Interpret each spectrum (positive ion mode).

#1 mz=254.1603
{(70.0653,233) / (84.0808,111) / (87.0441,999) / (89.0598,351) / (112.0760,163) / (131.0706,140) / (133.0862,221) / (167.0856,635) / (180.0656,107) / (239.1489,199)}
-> Best ion formula, uncertain: C10H24NO6+. RT = 1.3 min.
Peak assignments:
  m/z 87.0441 C4H7O2+
  m/z 89.0598 C4H9O2+
  m/z 131.0706 C6H11O3+
  m/z 133.0862 C6H13O3+

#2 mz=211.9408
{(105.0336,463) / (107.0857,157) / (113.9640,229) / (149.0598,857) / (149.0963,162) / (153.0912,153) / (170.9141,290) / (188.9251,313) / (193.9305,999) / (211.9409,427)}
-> Losses from the precursor: H2O to 193.9305, H3PO4 to 113.9640. No formula scored well. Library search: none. RT = 1.6 min

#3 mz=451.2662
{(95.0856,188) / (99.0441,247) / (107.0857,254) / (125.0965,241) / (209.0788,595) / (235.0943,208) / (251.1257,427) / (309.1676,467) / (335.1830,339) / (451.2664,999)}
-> Low-mass fragments fit 125.0965 C8H13O+, 107.0857 C8H11+, 99.0441 C5H7O2+, 95.0856 C7H11+. No formula scored well. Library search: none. RT = 3.8 min

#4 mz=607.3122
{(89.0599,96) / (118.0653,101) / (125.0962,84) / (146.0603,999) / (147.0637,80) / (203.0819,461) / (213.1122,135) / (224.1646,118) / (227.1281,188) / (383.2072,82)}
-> Low-mass fragments fit 125.0962 C8H13O+, 118.0653 C8H8N+, 89.0599 C4H9O2+. No formula scored well. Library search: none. RT = 4.7 min

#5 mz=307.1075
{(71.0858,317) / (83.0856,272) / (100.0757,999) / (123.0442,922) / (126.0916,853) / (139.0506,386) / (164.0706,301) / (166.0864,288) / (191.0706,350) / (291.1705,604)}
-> Best ion formula, uncertain: C18H15N2O3+. RT = 2.9 min

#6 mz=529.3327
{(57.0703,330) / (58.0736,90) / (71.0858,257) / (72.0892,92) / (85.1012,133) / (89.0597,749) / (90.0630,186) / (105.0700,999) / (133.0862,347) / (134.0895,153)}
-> Low-mass fragments fit 133.0862 C6H13O3+, 105.0700 C8H9+, 89.0597 C4H9O2+, 85.1012 C6H13+, 71.0858 C5H11+, 57.0703 C4H9+. Possible markers: 133.0862 (polyethylene glycol unit), 89.0597 (polyethylene glycol unit). No formula scored well. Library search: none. RT = 6.1 min

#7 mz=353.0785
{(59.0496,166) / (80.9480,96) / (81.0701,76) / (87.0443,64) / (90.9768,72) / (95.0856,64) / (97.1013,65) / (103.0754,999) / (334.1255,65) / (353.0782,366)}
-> Low-mass fragments fit 103.0754 C5H11O2+, 97.1013 C7H13+, 95.0856 C7H11+, 87.0443 C4H7O2+, 81.0701 C6H9+, 59.0496 C3H7O+. Ranked ion formulas (unconfirmed): C16H18O7P+, score 0.29. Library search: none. RT = 5.0 min

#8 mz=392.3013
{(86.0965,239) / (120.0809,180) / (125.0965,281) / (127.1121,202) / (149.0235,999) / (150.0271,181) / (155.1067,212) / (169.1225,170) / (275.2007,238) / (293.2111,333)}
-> Low-mass fragments fit 169.1225 C10H17O2+, 155.1067 C9H15O2+, 127.1121 C8H15O+, 125.0965 C8H13O+, 120.0809 C8H10N+, 86.0965 C5H12N+. Possible markers: 120.0809 (phenylalanine immonium), 86.0965 (leucine or isoleucine immonium). No formula scored well. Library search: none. RT = 2.8 min

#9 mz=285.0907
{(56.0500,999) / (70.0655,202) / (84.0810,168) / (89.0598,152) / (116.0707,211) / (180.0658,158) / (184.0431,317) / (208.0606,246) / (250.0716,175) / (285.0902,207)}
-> Best ion formula, uncertain: C12H17N2O4S+. RT = 0.7 min.
Peak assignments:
  m/z 56.0500 C3H6N+
  m/z 70.0655 C4H8N+
  m/z 84.0810 C5H10N+
  m/z 89.0598 C4H9O2+
  m/z 116.0707 C5H10NO2+
  m/z 180.0658 C9H10NO3+
  m/z 184.0431 C8H10NO2S+
  m/z 208.0606 C10H10NO4+ (C2H7NS lost)
  m/z 285.0902 C12H17N2O4S+ precursor
Chance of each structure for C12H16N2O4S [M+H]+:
  cysteyltyrosine, NC(CS)C(=O)NC(Cc1ccc(O)cc1)C(=O)O, p=0.10
  something else, p=0.90

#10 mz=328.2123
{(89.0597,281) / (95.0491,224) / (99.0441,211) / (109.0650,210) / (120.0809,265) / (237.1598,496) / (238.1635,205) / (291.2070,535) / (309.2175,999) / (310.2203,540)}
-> Best ion formula, uncertain: C17H30NO5+. This scan alone may not settle the call. RT = 2.6 min.
Peak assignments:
  m/z 95.0491 C6H7O+
  m/z 99.0441 C5H7O2+
  m/z 109.0650 C7H9O+
  m/z 120.0809 C8H10N+

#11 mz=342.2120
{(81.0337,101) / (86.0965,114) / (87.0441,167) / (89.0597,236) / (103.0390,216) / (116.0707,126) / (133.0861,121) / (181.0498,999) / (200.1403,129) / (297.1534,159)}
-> Best ion formula, uncertain: C14H32NO8+. RT = 1.9 min.
Peak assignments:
  m/z 81.0337 C5H5O+
  m/z 87.0441 C4H7O2+
  m/z 89.0597 C4H9O2+
  m/z 103.0390 C4H7O3+
  m/z 133.0861 C6H13O3+
  m/z 181.0498 C9H9O4+

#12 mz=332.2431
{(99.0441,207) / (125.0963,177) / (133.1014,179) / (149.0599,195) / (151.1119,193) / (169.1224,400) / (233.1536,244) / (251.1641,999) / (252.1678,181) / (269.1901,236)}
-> Best ion formula, uncertain: C17H34NO5+. This scan alone may not settle the call. RT = 2.9 min.
Peak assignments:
  m/z 99.0441 C5H7O2+
  m/z 125.0963 C8H13O+
  m/z 133.1014 C10H13+
  m/z 149.0599 C9H9O2+
  m/z 151.1119 C10H15O+
  m/z 169.1224 C10H17O2+
  m/z 233.1536 C15H21O2+ (C2H13NO3 lost)
  m/z 251.1641 C15H23O3+ (C2H11NO2 lost)

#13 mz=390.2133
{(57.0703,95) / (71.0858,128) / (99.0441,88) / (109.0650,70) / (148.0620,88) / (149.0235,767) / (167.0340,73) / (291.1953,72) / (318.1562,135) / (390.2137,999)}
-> Low-mass fragments fit 148.0620 C6H6N5+, 109.0650 C7H9O+, 99.0441 C5H7O2+, 71.0858 C5H11+, 57.0703 C4H9+. Ranked ion formulas (unconfirmed): C19H28N5O4+, score 0.22. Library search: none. RT = 3.0 min

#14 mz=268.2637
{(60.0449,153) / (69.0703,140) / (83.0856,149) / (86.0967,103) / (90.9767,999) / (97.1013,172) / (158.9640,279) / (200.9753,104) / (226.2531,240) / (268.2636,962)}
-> Best ion formula, uncertain: C17H34NO+. This scan alone may not settle the call. RT = 6.5 min

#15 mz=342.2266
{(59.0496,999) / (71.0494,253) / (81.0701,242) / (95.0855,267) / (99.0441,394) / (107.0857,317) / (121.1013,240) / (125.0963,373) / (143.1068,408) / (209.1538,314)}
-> Low-mass fragments fit 143.1068 C8H15O2+, 125.0963 C8H13O+, 121.1013 C9H13+, 107.0857 C8H11+, 99.0441 C5H7O2+, 95.0855 C7H11+, 81.0701 C6H9+, 71.0494 C4H7O+, 59.0496 C3H7O+. Ranked ion formulas (unconfirmed): C18H32NO5+, score 0.46. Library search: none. RT = 3.5 min

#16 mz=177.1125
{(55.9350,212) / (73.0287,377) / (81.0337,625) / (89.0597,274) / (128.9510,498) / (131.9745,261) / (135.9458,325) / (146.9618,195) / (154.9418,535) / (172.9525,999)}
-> Ion C8H17O4+, likely [M+H]+ of C8H16O4; structure open. Much of the strong signal is not assigned to this ion. RT = 0.6 min

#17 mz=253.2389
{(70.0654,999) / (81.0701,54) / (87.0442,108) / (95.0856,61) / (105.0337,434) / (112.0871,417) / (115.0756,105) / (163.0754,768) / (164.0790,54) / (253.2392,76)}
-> Low-mass fragments fit 112.0871 C5H10N3+, 70.0654 C4H8N+. Possible markers: 70.0654 (proline immonium). No formula scored well. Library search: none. RT = 4.0 min

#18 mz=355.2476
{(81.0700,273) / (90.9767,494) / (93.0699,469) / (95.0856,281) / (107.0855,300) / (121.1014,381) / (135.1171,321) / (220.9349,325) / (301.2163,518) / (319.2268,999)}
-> Ion C20H35O5+, likely [M+H]+ of C20H34O5; structure open. RT = 4.9 min.
Peak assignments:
  m/z 81.0700 C6H9+
  m/z 93.0699 C7H9+
  m/z 95.0856 C7H11+
  m/z 107.0855 C8H11+
  m/z 121.1014 C9H13+
  m/z 135.1171 C10H15+
  m/z 301.2163 C20H29O2+ (3 H2O lost)
  m/z 319.2268 C20H31O3+ (2 H2O lost)

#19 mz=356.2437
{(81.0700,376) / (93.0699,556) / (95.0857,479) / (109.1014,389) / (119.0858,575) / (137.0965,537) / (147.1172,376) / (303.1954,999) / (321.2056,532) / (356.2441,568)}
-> Best ion formula, uncertain: C19H34NO5+. RT = 4.6 min.
Peak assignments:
  m/z 81.0700 C6H9+
  m/z 93.0699 C7H9+
  m/z 95.0857 C7H11+
  m/z 109.1014 C8H13+
  m/z 119.0858 C9H11+
  m/z 137.0965 C9H13O+
  m/z 147.1172 C11H15+
  m/z 303.1954 C19H27O3+ (2 H2O + NH3 lost)
  m/z 321.2056 C19H29O4+ (H2O + NH3 lost)
  m/z 356.2441 C19H34NO5+ precursor

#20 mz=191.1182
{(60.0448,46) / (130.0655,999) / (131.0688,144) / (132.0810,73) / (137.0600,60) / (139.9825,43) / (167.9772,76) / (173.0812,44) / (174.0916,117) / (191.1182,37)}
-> [M+H]+ of C11H14N2O; best candidate, uncertain: Tryptophanol, NC(CO)Cc1c[nH]c2ccccc12. RT = 1.3 min.
Peak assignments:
  m/z 60.0448 C2H6NO+
  m/z 130.0655 C9H8N+ (C2H7NO lost)
  m/z 132.0810 C9H10N+ (C2H5NO lost)
  m/z 174.0916 C11H12NO+ (NH3 lost)
  m/z 191.1182 C11H15N2O+ precursor
Chance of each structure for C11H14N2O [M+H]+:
  Tryptophanol, NC(CO)Cc1c[nH]c2ccccc12, p=0.70
  something else, p=0.30

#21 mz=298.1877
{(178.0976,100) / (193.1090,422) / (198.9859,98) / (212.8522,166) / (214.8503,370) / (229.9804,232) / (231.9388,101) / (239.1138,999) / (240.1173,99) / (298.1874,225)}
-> Best ion formula, uncertain: C13H24N5O3+. RT = 0.2 min.
Peak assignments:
  m/z 178.0976 C9H12N3O+
  m/z 193.1090 C9H13N4O+
  m/z 239.1138 C10H15N4O3+ (C3H9N lost)
  m/z 298.1874 C13H24N5O3+ precursor
Chance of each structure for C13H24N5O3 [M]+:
  Diphthamide, C[N+](C)(C)C(CCc1nc(CC(N)C(=O)O)c[nH]1)C(N)=O, p=0.23
  something else, p=0.77

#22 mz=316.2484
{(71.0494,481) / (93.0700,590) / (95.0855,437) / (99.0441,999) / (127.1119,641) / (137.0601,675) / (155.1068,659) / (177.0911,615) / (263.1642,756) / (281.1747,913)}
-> Best ion formula, uncertain: C17H34NO4+. The call may need more than this one scan. RT = 3.6 min.
Peak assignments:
  m/z 71.0494 C4H7O+
  m/z 93.0700 C7H9+
  m/z 95.0855 C7H11+
  m/z 99.0441 C5H7O2+
  m/z 127.1119 C8H15O+
  m/z 137.0601 C8H9O2+
  m/z 155.1068 C9H15O2+

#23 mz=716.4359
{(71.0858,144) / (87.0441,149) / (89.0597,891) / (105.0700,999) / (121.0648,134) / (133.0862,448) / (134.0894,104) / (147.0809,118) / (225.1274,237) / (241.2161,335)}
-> Best ion formula, uncertain: C40H62NO10+. RT = 5.6 min.
Peak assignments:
  m/z 71.0858 C5H11+
  m/z 87.0441 C4H7O2+
  m/z 105.0700 C8H9+
  m/z 121.0648 C8H9O+
  m/z 147.0809 C10H11O+
  m/z 225.1274 C16H17O+
  m/z 241.2161 C15H29O2+

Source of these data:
Species: Homo sapiens
MS platform: Q Exactive
Study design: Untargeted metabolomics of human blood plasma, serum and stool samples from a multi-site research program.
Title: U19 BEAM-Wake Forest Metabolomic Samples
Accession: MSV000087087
